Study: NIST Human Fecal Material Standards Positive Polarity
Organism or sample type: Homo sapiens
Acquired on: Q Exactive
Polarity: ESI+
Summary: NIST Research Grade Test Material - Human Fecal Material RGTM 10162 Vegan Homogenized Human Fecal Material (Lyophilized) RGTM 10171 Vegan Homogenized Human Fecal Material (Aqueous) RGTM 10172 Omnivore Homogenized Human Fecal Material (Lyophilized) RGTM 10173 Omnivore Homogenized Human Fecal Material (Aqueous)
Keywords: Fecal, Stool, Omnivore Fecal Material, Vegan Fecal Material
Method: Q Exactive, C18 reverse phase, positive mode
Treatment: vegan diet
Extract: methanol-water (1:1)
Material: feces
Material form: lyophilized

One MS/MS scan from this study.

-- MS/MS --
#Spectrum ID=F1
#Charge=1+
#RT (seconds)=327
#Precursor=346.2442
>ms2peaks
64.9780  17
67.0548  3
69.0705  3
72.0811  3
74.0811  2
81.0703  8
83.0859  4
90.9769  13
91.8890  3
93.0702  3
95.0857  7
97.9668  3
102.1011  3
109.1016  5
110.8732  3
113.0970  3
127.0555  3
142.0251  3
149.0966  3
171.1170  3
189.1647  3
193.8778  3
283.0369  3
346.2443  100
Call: Tentative composition C20H34NaO3+. What was isolated is the M+1 isotope of that ion.
